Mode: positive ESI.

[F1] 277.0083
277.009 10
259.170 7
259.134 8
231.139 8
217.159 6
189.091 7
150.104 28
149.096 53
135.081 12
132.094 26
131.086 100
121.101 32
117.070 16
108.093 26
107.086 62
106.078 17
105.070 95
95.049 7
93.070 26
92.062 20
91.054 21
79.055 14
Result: No formula scored well. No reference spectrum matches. Eluted at 9.3 min.

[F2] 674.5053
291.219 3
233.175 17 C12H25O4+
175.133 44 C9H19O3+
157.123 4
117.091 100 C6H13O2+
115.075 23 C6H11O2+
101.096 6 C6H13O+
99.081 7 C6H11O+
97.065 5 C6H9O+
89.060 3
87.044 4
81.070 4
Result: [M+NH4]+ of C33H68O12; best candidate, uncertain: PPG (11), CC(O)COC(C)COC(C)COC(C)COC(C)COC(C)COC(C)COC(C)COC(C)COC(C)COC(C)CO. Likely class: Organooxygen compounds. Estimated probability 0.70. Eluted at 9.7 min.
Candidates for C33H68O12 [M+NH4]+, with the chance of each: PPG (11), CC(O)COC(C)COC(C)COC(C)COC(C)COC(C)COC(C)COC(C)COC(C)COC(C)COC(C)CO 0.70 | other 0.30

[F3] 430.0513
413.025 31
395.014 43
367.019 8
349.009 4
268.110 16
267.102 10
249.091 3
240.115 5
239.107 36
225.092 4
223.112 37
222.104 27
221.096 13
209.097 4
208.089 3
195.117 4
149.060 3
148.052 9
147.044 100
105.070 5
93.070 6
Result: Neutral losses: NH3 to 413.025, H2O + NH3 to 395.014. Fragments with one fitting formula: 93.070 C7H9+. No formula scored well. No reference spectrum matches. Eluted at 9.7 min.

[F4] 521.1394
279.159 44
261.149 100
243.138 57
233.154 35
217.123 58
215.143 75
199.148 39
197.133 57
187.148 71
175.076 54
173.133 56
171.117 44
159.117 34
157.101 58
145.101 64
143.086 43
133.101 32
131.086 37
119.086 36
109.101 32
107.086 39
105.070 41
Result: Fragments with one fitting formula: 173.133 C13H17+, 171.117 C13H15+, 159.117 C12H15+, 157.101 C12H13+, 145.101 C11H13+, 143.086 C11H11+, 133.101 C10H13+, 131.086 C10H11+, 119.086 C9H11+, 109.101 C8H13+, 107.086 C8H11+, 105.070 C8H9+. Ranked ion formulas (unconfirmed): C35H21O5+ 0.19. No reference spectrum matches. Eluted at 9.3 min.

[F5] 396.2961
361.203 9
227.107 11
197.154 18 C12H21O2+
195.123 15 C8H19O5+
187.087 10
186.085 9
185.154 100 C11H21O2+
185.082 11 C9H13O4+
171.117 8 C13H15+
153.128 77 C10H17O+
143.086 21 C11H11+
135.117 47 C10H15+
133.086 8 C6H13O3+
131.023 11
130.022 12
129.018 25 C5H5O4+
117.091 22 C6H13O2+
107.086 9 C8H11+
97.065 9 C6H9O+
95.086 8 C7H11+
89.060 20 C4H9O2+
81.070 6 C6H9+
Result: Likely formula C19H38O7 ([M+NH4]+, ion C19H42NO7+). This scan alone may not settle the call. Estimated probability 0.88. Eluted at 9.5 min.

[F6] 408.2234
259.154 14 C13H23O5+
203.091 9 C9H15O5+
185.081 73 C9H13O4+
157.013 6 C6H5O5+
129.018 100 C5H5O4+
111.008 5 C5H3O3+
87.044 5 C4H7O2+
Result: [M+NH4]+ of C18H30O9; a weak lead is CCCCOC(=O)CC(O)(CC(=O)OCC(=O)OCC)C(=O)OCCCC or something close to it. Likely class: Carboxylic acids and derivatives. Estimated probability 0.51. Eluted at 9.4 min.
Candidates for C18H30O9 [M+NH4]+, with the chance of each: CCCCOC(=O)CC(O)(CC(=O)OCC(=O)OCC)C(=O)OCCCC 0.09 | CCCCOC(=O)CC(O)(CC(=O)OCCCC)C(=O)OCC(=O)OCC 0.07 | CCCCOC(=O)CC(O)(CC(=O)OCCCC(=O)O)C(=O)OCCCC (in silico) 0.06 | CCCCOC(=O)CC(CC(=O)OCCCC)(OC(=O)OCC)C(=O)OC 0.04 | other 0.74

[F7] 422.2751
405.232 30
387.216 41
359.222 33
355.193 31
327.198 36
324.363 79
185.081 100 C9H13O4+
161.096 28 C11H13O+
157.102 28 C12H13+
145.102 34 C11H13+
133.102 38 C10H13+
129.018 93 C5H5O4+
121.101 30 C9H13+
119.085 35 C9H11+
109.101 39 C8H13+
109.065 28 C7H9O+
107.086 48 C8H11+
105.070 30 C8H9+
101.060 36 C5H9O2+
95.086 38 C7H11+
93.070 47 C7H9+
81.070 29 C6H9+
Result: Ion formula C20H40NO8+; adduct and structure open. Likely class: Carboxylic acids and derivatives. This scan alone may not settle the call. Estimated probability 0.97. Eluted at 9.6 min.

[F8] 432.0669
415.041 100 C18H16BrN4O3+ (loss of NH3)
397.030 69 C18H14BrN4O2+ (loss of H2O + NH3)
369.036 25 C17H14BrN4O+ (loss of CH5NO2)
270.126 21
242.131 49
241.123 35
225.128 16
224.121 9
223.112 53
213.128 10 C15H17O+
209.097 15 C15H13O+
197.133 15 C15H17+
195.117 16 C15H15+
151.076 10 C9H11O2+
150.068 46 C9H10O2+•
149.060 41 C9H9O2+
147.044 23 C9H7O2+
121.065 41 C8H9O+
119.049 9 C8H7O+
105.070 28 C8H9+
93.070 99 C7H9+
91.054 12 C7H7+
Result: Best ion formula, uncertain: C18H19BrN5O3+. Estimated probability 0.65. Eluted at 9.3 min.

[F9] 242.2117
242.212 100 precursor
225.185 9 C14H25O2+ (loss of NH3)
210.185 28 C13H24NO+ (loss of CH4O)
192.185 6
175.148 12 C13H19+ (loss of CH9NO2)
149.132 5 C11H17+ (loss of C3H11NO2)
149.060 8
147.117 5 C11H15+ (loss of C3H13NO2)
136.121 4
135.081 31
133.101 9 C10H13+
131.107 6 C7H15O2+
121.101 5 C9H13+
119.086 6 C9H11+
109.101 20 C8H13+
107.086 6 C8H11+
107.049 10 C7H7O+
97.101 6 C7H13+
95.086 30 C7H11+
93.070 9 C7H9+
83.086 9 C6H11+
81.070 19 C6H9+
Result: Ion formula C14H28NO2+; adduct and structure open. Estimated probability 1.00. Eluted at 9.4 min.

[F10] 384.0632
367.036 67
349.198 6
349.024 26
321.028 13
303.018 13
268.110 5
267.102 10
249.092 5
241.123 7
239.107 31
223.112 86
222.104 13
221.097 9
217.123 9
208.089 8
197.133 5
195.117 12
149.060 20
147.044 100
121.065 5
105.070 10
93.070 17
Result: Best ion formula, uncertain: C17H21BrNO4+. The selected precursor is its M+2 isotope peak. Estimated probability 0.64. Eluted at 9.2 min.

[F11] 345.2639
309.243 35 C19H33O3+ (loss of 2 H2O)
295.227 62 C18H31O3+ (loss of CH6O2)
277.217 100 C18H29O2+ (loss of CH8O3)
185.118 25 C10H17O3+
183.138 19 C11H19O2+
167.107 15 C10H15O2+
165.128 24 C11H17O+
155.107 15 C9H15O2+
149.096 25 C10H13O+
147.117 19 C11H15+
141.127 17 C9H17O+
139.112 38 C9H15O+
125.096 23 C8H13O+
121.101 42 C9H13+
113.096 52 C7H13O+
109.101 17 C8H13+
107.086 25 C8H11+
97.101 17 C7H13+
95.086 40 C7H11+
93.070 24 C7H9+
85.101 47 C6H13+
81.070 28 C6H9+
Result: Tentatively the lipid FA 18:1;O3 methyl ester (C19H36O5, [M+H]+). Estimated probability 0.54. Eluted at 9.7 min.

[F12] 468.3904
451.363 18 C24H51O7+ (loss of NH3)
288.172 14
287.165 7
285.113 7
283.175 12 C12H27O7+
267.102 15
261.113 10
257.248 8 C16H33O2+
239.107 10
227.107 11
199.112 8
177.112 14
171.117 13 C13H15+
157.101 10 C12H13+
143.086 47 C11H11+
135.102 15 C6H15O3+
133.086 48
117.091 35 C6H13O2+
99.044 7 C5H7O2+
93.070 9 C7H9+
89.060 100
85.101 14 C6H13+
Result: Best ion formula, uncertain: C24H54NO7+. Estimated probability 0.54. Eluted at 9.5 min.
Candidates for C24H50O7 [M+NH4]+, with the chance of each: Hexaethylene glycol monododecyl ether, CCCCCCCCCCCCOCCOCCOCCOCCOCCOCCO 0.37 | other 0.63

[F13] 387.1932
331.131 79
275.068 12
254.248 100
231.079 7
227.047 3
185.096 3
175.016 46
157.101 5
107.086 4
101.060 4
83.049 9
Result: Likely formula C21H26N2O5 ([M+H]+, ion C21H27N2O5+). Some main peaks are unassigned, so the spectrum may be mixed. Eluted at 9.7 min.

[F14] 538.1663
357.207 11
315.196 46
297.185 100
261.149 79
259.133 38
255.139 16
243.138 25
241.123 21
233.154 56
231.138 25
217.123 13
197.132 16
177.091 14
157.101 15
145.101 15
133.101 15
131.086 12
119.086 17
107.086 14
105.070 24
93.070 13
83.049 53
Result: Fragments with one fitting formula: 157.101 C12H13+, 145.101 C11H13+, 133.101 C10H13+, 131.086 C10H11+, 119.086 C9H11+, 107.086 C8H11+, 105.070 C8H9+, 93.070 C7H9+, 83.049 C5H7O+. No formula scored well. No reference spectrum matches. Eluted at 9.3 min.

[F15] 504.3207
407.337 100 C22H47O6+ (loss of H3NO3S)
363.310 3
301.274 3
257.248 8 C16H33O2+
239.149 26 C10H23O6+
195.123 3
177.112 11 C8H17O4+
151.097 5 C6H15O4+
135.081 3
133.086 61 C6H13O3+
107.086 4
97.101 3
89.060 99 C4H9O2+
85.101 17 C6H13+
Result: [M+NH4]+ of C22H46O9S; probably C12-alkyl-5-ethoxy-sulfate, CCCCCCCCCCCCOCCOCCOCCOCCOCCOS(=O)(=O)O or a near isomer. Likely class: Organic sulfuric acids and derivatives. Estimated probability 0.74. Eluted at 9.3 min.
Candidates for C22H46O9S [M+NH4]+, with the chance of each: C12-alkyl-5-ethoxy-sulfate, CCCCCCCCCCCCOCCOCCOCCOCCOCCOS(=O)(=O)O 0.74 | other 0.26

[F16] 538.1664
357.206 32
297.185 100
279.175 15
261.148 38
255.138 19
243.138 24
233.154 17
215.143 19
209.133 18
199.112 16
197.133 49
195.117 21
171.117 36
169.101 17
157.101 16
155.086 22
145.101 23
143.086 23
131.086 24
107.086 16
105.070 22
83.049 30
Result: Fragments with one fitting formula: 171.117 C13H15+, 169.101 C13H13+, 157.101 C12H13+, 155.086 C12H11+, 145.101 C11H13+, 143.086 C11H11+, 131.086 C10H11+, 107.086 C8H11+, 105.070 C8H9+, 83.049 C5H7O+. No formula scored well. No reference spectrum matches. Eluted at 9.7 min.

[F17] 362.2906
309.243 83 C19H33O3+ (loss of 2 H2O + NH3)
295.227 94 C18H31O3+ (loss of CH9NO2)
277.217 100 C18H29O2+ (loss of CH11NO3)
259.206 14 C18H27O+
217.144 19 C11H21O4+
185.117 25 C10H17O3+
183.138 18 C11H19O2+
167.107 12 C10H15O2+
165.128 17 C11H17O+
155.107 12 C9H15O2+
149.096 15 C10H13O+
147.117 13 C11H15+
139.112 28 C9H15O+
125.096 15 C8H13O+
121.101 27 C9H13+
113.096 43 C7H13O+
107.086 13 C8H11+
97.101 12 C7H13+
95.086 24 C7H11+
93.070 13 C7H9+
85.101 36 C6H13+
81.070 15 C6H9+
Result: Tentatively the lipid FA 18:1;O3 methyl ester (C19H36O5, [M+NH4]+). Estimated probability 0.56. Eluted at 9.7 min.

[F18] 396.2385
379.212 4
361.201 5 C21H29O5+ (loss of H2O + NH3)
333.206 5 C20H29O4+ (loss of CH5NO2)
289.144 6
271.133 3
245.117 6
227.107 15
217.123 4
199.112 6 C14H15O+
189.091 57 C12H13O2+
171.117 6 C13H15+
143.086 100 C11H11+
135.102 10 C6H15O3+
117.091 18 C6H13O2+
101.060 7 C5H9O2+
89.060 3
Result: Likely formula C21H30O6 ([M+NH4]+, ion C21H34NO6+). Estimated probability 0.85. Eluted at 9.2 min.

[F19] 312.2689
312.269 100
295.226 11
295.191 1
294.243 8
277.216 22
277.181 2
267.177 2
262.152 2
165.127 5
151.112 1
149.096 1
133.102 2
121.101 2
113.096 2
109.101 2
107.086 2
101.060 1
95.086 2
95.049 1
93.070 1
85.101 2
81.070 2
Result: Fragments with one fitting formula: 133.102 C10H13+, 121.101 C9H13+, 109.101 C8H13+, 107.086 C8H11+, 101.060 C5H9O2+, 95.086 C7H11+, 95.049 C6H7O+, 93.070 C7H9+, 85.101 C6H13+, 81.070 C6H9+. No formula scored well. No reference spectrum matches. Eluted at 9.6 min.

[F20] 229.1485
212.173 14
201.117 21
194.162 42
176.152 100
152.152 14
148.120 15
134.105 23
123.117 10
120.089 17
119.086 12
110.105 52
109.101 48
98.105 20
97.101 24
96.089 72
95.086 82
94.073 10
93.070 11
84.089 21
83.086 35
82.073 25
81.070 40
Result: Neutral losses: C2H4 to 201.117. Fragments with one fitting formula: 123.117 C9H15+, 109.101 C8H13+, 97.101 C7H13+, 95.086 C7H11+, 93.070 C7H9+, 83.086 C6H11+, 81.070 C6H9+. No formula scored well. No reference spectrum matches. Eluted at 9.4 min.

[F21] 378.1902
378.193 15 precursor
361.203 4
361.165 7 C20H25O6+ (loss of NH3)
343.192 4
225.112 12 C12H17O4+
201.112 51 C10H17O4+
181.086 17 C10H13O3+
163.075 39 C10H11O2+
143.070 5 C7H11O3+
137.060 100 C8H9O2+
135.044 11 C8H7O2+
129.055 5 C6H9O3+
129.018 8 C5H5O4+
115.075 13 C6H11O2+
111.044 13 C6H7O2+
109.065 12 C7H9O+
109.029 15 C6H5O2+
107.049 4 C7H7O+
101.060 12 C5H9O2+
91.054 5 C7H7+
81.070 3
Result: [M+NH4]+ of C20H24O6; best candidate, uncertain: Dibenzo-18-crown-6, c1ccc2c(c1)OCCOCCOc1ccccc1OCCOCCO2. Likely class: Organooxygen compounds. Estimated probability 0.67. Eluted at 9.3 min.
Candidates for C20H24O6 [M+NH4]+, with the chance of each: Dibenzo-18-crown-6, c1ccc2c(c1)OCCOCCOc1ccccc1OCCOCCO2 0.67 | c1ccc2c(c1)OCCOCCOCCOc1ccccc1OCCO2 0.07 | other 0.26

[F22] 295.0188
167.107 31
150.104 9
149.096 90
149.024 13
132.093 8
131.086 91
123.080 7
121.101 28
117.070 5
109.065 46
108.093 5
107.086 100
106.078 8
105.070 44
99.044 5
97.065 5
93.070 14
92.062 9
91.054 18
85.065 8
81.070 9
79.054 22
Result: Fragments with one fitting formula: 93.070 C7H9+, 91.054 C7H7+, 85.065 C5H9O+, 81.070 C6H9+, 79.054 C6H7+. No formula scored well. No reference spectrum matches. Eluted at 9.3 min.

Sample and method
Source given for the study: environmental samples
Mass spectrometer: Q Exactive
Preparation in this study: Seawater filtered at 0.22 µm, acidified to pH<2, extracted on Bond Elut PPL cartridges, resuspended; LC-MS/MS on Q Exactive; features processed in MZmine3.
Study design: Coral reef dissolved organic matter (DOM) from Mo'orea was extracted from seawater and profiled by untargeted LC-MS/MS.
Method: Q Exactive LC-MS/MS, PPL extract
Setting: coral reef, Mo'orea
Material: seawater DOM (PPL extract)
Title: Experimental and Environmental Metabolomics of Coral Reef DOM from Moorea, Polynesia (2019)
